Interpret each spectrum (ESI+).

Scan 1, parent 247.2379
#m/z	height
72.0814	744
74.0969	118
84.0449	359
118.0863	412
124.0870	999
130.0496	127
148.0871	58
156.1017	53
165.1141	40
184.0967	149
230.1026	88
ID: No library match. No confident formula. Small ions: 118.0863 C5H12NO2+, 74.0969 C4H12N+. RT 4.6 min.

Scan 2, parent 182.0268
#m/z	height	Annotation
69.0705	30
83.0862	29
86.0968	21
100.1122	35
109.0519	15
110.0603	18	C6H8NO+
115.9702	15
116.9664	112
117.0084	13
120.0443	38	C7H6NO+
136.0760	33
139.9823	114
140.0164	107	C6H6NOS+
148.0389	103	C8H6NO2+
149.0116	28
149.0471	41	C8H7NO2+•
154.0323	20	C7H8NOS+
156.9979	24
164.0166	253	C8H6NOS+
164.0703	13
174.0078	20
182.0269	999	C8H8NO2S+ (precursor)
ID: Ion formula probably C8H8NO2S+. (p = 0.59). RT 4.3 min.
Ranked candidates for C8H7NO2S [M+H]+: O=C1CSc2cc(O)ccc2N1, p=0.14; Oc1ccc2c(c1)OCC(=S)N2 (in silico), p=0.03; none of these, p=0.83

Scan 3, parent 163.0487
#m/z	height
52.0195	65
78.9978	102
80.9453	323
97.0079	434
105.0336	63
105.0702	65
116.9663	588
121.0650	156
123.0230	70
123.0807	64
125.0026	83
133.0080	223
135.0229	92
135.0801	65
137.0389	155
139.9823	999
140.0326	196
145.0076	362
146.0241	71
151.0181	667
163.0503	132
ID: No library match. No confident formula. RT 3.7 min.

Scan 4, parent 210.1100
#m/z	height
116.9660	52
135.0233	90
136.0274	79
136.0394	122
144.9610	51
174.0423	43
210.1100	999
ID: Ion formula C9H17NNaO3+; adduct and structure open. This ion alone may not settle the call. RT 4.6 min.

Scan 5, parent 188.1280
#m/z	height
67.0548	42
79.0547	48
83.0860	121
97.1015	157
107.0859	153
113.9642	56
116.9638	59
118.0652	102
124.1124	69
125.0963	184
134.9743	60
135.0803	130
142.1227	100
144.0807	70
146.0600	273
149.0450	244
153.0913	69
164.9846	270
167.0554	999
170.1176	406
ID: Ion formula C9H18NO3+; adduct and structure open. Much of the strong signal is not assigned to this ion. RT 4.6 min.

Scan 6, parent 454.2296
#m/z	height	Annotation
70.0657	904	C4H8N+
86.0969	278	C5H12N+
173.0920	999	C7H13N2O3+
ID: Ion formula probably C20H32N5O7+. (p = 0.56). RT 4.1 min.

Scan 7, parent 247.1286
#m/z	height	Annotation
72.0814	700	C4H10N+
84.0448	410	C4H6NO+
118.0865	331	C5H12NO2+
124.0870	999
130.0499	110	C5H8NO3+
184.0963	144	C9H14NO3+
230.1016	79
ID: Ion C10H19N2O5+, likely [M+H]+ of C10H18N2O5; structure open. Likely class: Carboxylic acids and derivatives. (p = 0.99). RT 5.0 min.
Ranked candidates for C10H18N2O5 [M+H]+: gamma-glutamylvaline, CC(C)C(NC(=O)CCC(N)C(=O)O)C(=O)O, p=0.28; 2-amino-5-[[(1S)-1-carboxybutyl]amino]-5-oxopentanoic acid, CCCC(NC(=O)CCC(N)C(=O)O)C(=O)O, p=0.08; H-glu-val-oh, CC(C)C(NC(=O)C(N)CCC(=O)O)C(=O)O, p=0.04; none of these, p=0.60

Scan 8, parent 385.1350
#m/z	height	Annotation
164.0818	339	C8H10N3O+
192.0767	999	C9H10N3O2+
210.0874	756	C9H12N3O3+
238.0799	44
ID: Ion C15H21N4O8+, likely [M+H]+ of C15H20N4O8; structure open. Likely class: Carboxylic acids and derivatives. (p = 0.82). RT 4.0 min.

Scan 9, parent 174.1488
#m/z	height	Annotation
55.0549	286	C4H7+
57.0340	108	C3H5O+
57.0704	100	C4H9+
67.0547	121	C5H7+
69.0705	999	C5H9+
79.0546	125	C6H7+
81.0704	412	C6H9+
83.0497	150	C5H7O+
86.0603	169
93.0703	433	C7H9+
95.0859	221	C7H11+
97.0651	239	C6H9O+
97.1016	578	C7H13+
100.0761	162
111.1173	146	C8H15+
118.0653	217
121.1014	598	C9H13+
132.0811	371
139.1117	617	C9H15O+
145.0885	85
146.0606	153
156.1384	180	C9H18NO+
ID: Ion C9H20NO2+, likely [M+NH4]+ of C9H16O2; structure open. (p = 0.84). RT 4.6 min.

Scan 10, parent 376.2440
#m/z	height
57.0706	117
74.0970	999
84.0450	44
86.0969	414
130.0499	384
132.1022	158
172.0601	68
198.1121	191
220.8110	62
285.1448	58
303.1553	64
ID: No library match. No confident formula. Small ions: 132.1022 C6H14NO2+, 130.0499 C5H8NO3+, 86.0969 C5H12N+, 74.0970 C4H12N+. Possible markers: 86.0969 (leucine or isoleucine immonium). RT 4.3 min.

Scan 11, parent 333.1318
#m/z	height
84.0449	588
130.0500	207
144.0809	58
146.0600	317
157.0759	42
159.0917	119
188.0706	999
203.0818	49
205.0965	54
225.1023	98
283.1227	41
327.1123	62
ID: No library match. No confident formula. Small ions: 159.0917 C10H11N2+, 144.0809 C10H10N+, 130.0500 C5H8NO3+, 84.0449 C4H6NO+. Possible markers: 84.0449 (glutamate or glutamine fragment). RT 4.0 min.

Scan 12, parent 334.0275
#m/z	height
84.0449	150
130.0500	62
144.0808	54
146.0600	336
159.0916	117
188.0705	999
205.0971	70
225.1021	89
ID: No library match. Formula candidates: C12H15Cl2N3O2P+ (score 0.15, explains 83%). Small ions: 130.0500 C5H8NO3+, 84.0449 C4H6NO+. Possible markers: 84.0449 (glutamate or glutamine fragment). RT 4.0 min.

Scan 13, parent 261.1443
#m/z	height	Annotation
84.0449	446	C4H6NO+
86.0969	999	C5H12N+
130.0501	111	C5H8NO3+
132.1020	364	C6H14NO2+
198.1124	169	C10H16NO3+
244.1178	86	C11H18NO5+
ID: [M+H]+ of C11H20N2O5; a weak lead is 2-[[(4S)-4-amino-4-carboxybutanoyl]amino]hexanoic acid, CCCCC(NC(=O)CCC(N)C(=O)O)C(=O)O or something close to it. Likely class: Carboxylic acids and derivatives. (p = 0.51). RT 4.4 min.
Ranked candidates for C11H20N2O5 [M+H]+: gamma-Glutamylleucine, CC(C)CC(NC(=O)CCC(N)C(=O)O)C(=O)O, p=0.30; gamma-Glu-Ile, CCC(C)C(NC(=O)CCC(N)C(=O)O)C(=O)O, p=0.15; 2-[[(4S)-4-amino-4-carboxybutanoyl]amino]hexanoic acid, CCCCC(NC(=O)CCC(N)C(=O)O)C(=O)O, p=0.08; none of these, p=0.47

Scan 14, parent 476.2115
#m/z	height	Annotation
52.9111	31
52.9136	19
70.0653	18	C4H8N+
86.0966	16	C5H12N+
89.9308	13
191.0429	21	C7H8N2NaO3+
195.0741	80	C7H12N2NaO3+
205.0577	14
209.0518	32	C4H9N4O6+
276.1318	52	C12H19N3NaO3+
284.2625	16
304.1264	41
308.1570	17	C10H22N5O6+
322.1381	111	C13H21N3NaO5+
357.1899	20
401.1795	50	C18H26N4NaO5+
419.1891	165
476.2116	999	C20H31N5NaO7+ (precursor)
ID: Ion C20H31N5NaO7+, likely [M+Na]+ of C20H31N5O7; structure open. Likely class: Polypeptides. (p = 0.89). RT 4.1 min.

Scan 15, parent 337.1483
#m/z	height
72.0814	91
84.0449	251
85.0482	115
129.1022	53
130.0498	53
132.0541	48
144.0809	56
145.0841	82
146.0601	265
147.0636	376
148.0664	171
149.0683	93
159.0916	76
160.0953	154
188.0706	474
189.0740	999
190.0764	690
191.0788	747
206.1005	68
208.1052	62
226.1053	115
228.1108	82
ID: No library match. No confident formula. Small ions: 159.0916 C10H11N2+, 144.0809 C10H10N+, 130.0498 C5H8NO3+, 129.1022 C6H13N2O+, 84.0449 C4H6NO+. Possible markers: 84.0449 (glutamate or glutamine fragment). RT 4.0 min.

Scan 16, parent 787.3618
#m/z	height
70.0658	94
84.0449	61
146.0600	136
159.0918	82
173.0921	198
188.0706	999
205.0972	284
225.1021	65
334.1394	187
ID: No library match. No confident formula. Small ions: 173.0921 C7H13N2O3+, 159.0918 C10H11N2+, 84.0449 C4H6NO+. RT 4.1 min.

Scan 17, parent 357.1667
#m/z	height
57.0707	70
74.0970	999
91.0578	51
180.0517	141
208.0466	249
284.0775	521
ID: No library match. Formula candidates: C17H29N2O2S2+ (score 0.80, explains 91%). Top candidate: [M+H]+ of C17H28N2O2S2. If C17H29N2O2S2+: fragments: 284.0775 C13H18NO2S2+, 208.0466 C7H14NO2S2+, 180.0517 C6H14NOS2+, 91.0578 C4H11S+, 74.0970 C4H12N+, 57.0707 C4H9+. RT 4.5 min.

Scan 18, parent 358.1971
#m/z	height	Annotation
70.0657	999	C4H8N+
86.0966	119	C5H12N+
128.1065	77	C7H14NO+
203.1026	698	C8H15N2O4+
ID: Ion formula probably C16H28N3O6+. (p = 0.85). RT 4.3 min.
Ranked candidates for C16H27N3O6 [M+H]+: Ile-Pro-Glu, CCC(C)C(N)C(=O)N1CCCC1C(=O)NC(CCC(=O)O)C(=O)O, p=0.08; Leu-Pro-Glu, CC(C)CC(N)C(=O)N1CCCC1C(=O)NC(CCC(=O)O)C(=O)O, p=0.08; CC(=O)NC(CC(C)C)C(=O)N1CCCC1C(=O)NC(CO)C(=O)O (in silico), p=0.06; CCC(C)C(NC(C)=O)C(=O)N1CCCC1C(=O)NC(CO)C(=O)O (in silico), p=0.04; CCCCC(=O)NC(C)C(=O)N1CCCC1C(=O)NC(CO)C(=O)O (in silico), p=0.04; none of these, p=0.70

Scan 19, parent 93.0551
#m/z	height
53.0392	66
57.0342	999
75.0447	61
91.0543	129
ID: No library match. No confident formula. Neutral losses: 2 H2O to 57.0342. RT 4.3 min.

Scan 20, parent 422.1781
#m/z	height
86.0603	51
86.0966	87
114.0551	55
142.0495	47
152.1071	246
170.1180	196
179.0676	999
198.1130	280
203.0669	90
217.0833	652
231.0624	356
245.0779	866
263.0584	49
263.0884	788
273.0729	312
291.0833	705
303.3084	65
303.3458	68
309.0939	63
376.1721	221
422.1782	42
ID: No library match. No confident formula. Neutral losses: CH2O2 to 376.1721. Small ions: 170.1180 C9H16NO2+, 152.1071 C9H14NO+, 114.0551 C5H8NO2+, 86.0966 C5H12N+, 86.0603 C4H8NO+. RT 3.8 min.

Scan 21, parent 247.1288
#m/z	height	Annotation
72.0814	999	C4H10N+
84.0449	483	C4H6NO+
118.0865	542	C5H12NO2+
124.0871	992
130.0499	138	C5H8NO3+
148.0863	44
156.1021	47	C8H14NO2+
184.0967	204	C9H14NO3+
230.1027	104	C10H16NO5+
ID: [M+H]+ of C10H18N2O5; best candidate, uncertain: gamma-glutamylvaline, CC(C)C(NC(=O)CCC(N)C(=O)O)C(=O)O. Likely class: Carboxylic acids and derivatives. (p = 0.68). RT 4.3 min.
Ranked candidates for C10H18N2O5 [M+H]+: gamma-glutamylvaline, CC(C)C(NC(=O)CCC(N)C(=O)O)C(=O)O, p=0.68; 2-amino-5-[[(1S)-1-carboxybutyl]amino]-5-oxopentanoic acid, CCCC(NC(=O)CCC(N)C(=O)O)C(=O)O, p=0.04; none of these, p=0.28

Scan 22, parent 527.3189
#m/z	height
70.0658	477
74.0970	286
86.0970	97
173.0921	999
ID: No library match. No confident formula. Small ions: 173.0921 C7H13N2O3+, 86.0970 C5H12N+. RT 4.2 min.

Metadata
Source: Synechococcus elongatus
Instrument: Q Exactive HF
Preparation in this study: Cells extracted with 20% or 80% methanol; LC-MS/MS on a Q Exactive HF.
Study design: Native and non-targeted metabolomics of cell extracts from Synechococcus elongatus PCC 7942 and Escherichia coli, wild type versus a deletion of the cutA gene, extracted with 20% or 80% methanol. Media (BG11, LB) are included as controls.
Extract: 20% methanol
Strain: PCC 7942
Genotype: wild type
Title: Native metabolomics with CutA (E.coli) and cell extracts
MassIVE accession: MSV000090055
